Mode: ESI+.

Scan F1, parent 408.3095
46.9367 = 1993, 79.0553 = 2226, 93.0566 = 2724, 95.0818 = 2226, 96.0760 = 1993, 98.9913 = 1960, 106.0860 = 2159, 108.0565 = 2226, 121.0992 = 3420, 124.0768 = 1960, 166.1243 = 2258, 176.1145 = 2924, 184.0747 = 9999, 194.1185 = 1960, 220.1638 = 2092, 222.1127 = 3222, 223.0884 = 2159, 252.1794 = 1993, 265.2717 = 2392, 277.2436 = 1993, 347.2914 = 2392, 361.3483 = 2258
Low-mass fragments fit 106.0860 C4H12NO2+. It comes off at 9.0 min.

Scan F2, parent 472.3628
77.0351 = 836, 86.0669 = 787, 86.0978 = 1045, 95.0827 = 799, 97.0604 = 1648, 108.0496 = 849, 118.0849 = 861, 121.1054 = 849, 125.0588 = 2190 <C7H9O2+>, 135.0425 = 2202, 153.0540 = 9999 <C8H9O3+>, 154.0578 = 1415, 171.0645 = 2964 <C8H11O4+>, 172.1114 = 1279 <C12H14N+>, 226.2531 = 2127 <C15H32N+>, 244.2619 = 3457 <C15H34NO+>, 271.1896 = 898 <C15H27O4+>, 283.1925 = 1734, 324.3162 = 849, 340.2182 = 910, 469.5275 = 824, 470.5090 = 972
Tentative composition C26H50NO6+. Confidence 0.60. It comes off at 9.8 min.

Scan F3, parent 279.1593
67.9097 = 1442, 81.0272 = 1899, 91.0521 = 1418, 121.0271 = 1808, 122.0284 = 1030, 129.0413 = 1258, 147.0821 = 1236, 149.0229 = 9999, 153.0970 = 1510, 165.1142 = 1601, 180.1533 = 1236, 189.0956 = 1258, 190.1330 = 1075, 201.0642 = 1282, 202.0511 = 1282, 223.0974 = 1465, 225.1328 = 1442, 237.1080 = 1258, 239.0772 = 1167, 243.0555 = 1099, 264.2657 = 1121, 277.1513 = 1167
C16H23O4+; most likely C16H22O4 as [M+H]+. No structure assigned. Some main peaks are unassigned, so the spectrum may be mixed. It comes off at 10.0 min.

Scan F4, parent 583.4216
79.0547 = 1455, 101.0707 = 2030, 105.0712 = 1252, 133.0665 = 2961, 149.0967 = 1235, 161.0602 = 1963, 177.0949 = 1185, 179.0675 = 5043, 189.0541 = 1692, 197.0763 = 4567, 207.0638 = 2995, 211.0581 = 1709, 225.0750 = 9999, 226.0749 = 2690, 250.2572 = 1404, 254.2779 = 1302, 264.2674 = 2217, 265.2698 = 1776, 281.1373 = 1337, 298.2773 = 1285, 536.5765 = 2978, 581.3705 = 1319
Low-mass fragments fit 149.0967 C10H13O+, 101.0707 C4H9N2O+, 79.0547 C6H7+. It comes off at 10.5 min.

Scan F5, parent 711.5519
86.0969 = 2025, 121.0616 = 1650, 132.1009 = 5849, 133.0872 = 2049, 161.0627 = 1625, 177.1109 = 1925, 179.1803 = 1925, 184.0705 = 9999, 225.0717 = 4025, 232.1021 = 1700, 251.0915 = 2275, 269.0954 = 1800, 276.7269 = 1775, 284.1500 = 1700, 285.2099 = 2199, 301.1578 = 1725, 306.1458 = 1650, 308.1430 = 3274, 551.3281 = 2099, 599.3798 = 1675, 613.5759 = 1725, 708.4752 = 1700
Losses from the precursor: H3PO4 to 613.5759. Low-mass fragments fit 86.0969 C5H12N+. It comes off at 10.5 min.

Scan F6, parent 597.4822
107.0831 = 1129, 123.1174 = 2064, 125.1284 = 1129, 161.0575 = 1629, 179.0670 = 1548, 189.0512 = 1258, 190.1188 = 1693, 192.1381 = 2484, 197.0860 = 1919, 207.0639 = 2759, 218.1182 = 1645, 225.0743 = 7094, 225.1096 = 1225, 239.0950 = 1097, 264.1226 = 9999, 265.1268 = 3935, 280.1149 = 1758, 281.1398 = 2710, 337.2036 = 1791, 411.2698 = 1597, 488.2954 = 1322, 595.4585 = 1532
Low-mass fragments fit 123.1174 C9H15+. It comes off at 10.6 min.

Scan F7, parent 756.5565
95.0846 = 737 <C7H11+>, 118.0827 = 1295, 119.0859 = 804 <C9H11+>, 122.1115 = 737, 184.0718 = 9999, 189.1689 = 848, 197.0802 = 714 <C10H13O4+>, 225.0746 = 1741 <C11H13O5+>, 243.0998 = 815, 311.1850 = 848 <C17H27O5+>, 337.2800 = 837, 339.2903 = 1730 <C21H39O3+>, 363.2816 = 759, 392.2929 = 882, 575.5368 = 759 <C38H71O3+ (C4H8NO5P lost)>, 661.6039 = 804, 697.4744 = 1395, 711.3807 = 4675, 711.5088 = 748, 712.3771 = 2700, 713.3848 = 1395, 753.5684 = 792
Tentative composition C42H79NO8P+. Class: Glycerophospholipids. Confidence 0.75. It comes off at 11.8 min.

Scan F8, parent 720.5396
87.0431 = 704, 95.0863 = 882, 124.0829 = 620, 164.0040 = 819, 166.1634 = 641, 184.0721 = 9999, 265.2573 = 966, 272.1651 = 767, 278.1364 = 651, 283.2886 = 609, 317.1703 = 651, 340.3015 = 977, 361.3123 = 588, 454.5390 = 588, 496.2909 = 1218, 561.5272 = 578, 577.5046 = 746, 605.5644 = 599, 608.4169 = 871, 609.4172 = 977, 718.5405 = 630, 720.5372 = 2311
Low-mass fragments fit 95.0863 C7H11+, 87.0431 C4H7O2+. It comes off at 12.8 min.

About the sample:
Source given for the study: Pseudomonas aeruginosa group
Acquired on: maXis
Setting: pH 5
Health: cystic fibrosis
Material: sputum culture in artificial CF medium
Study: WinCF pH Experiments
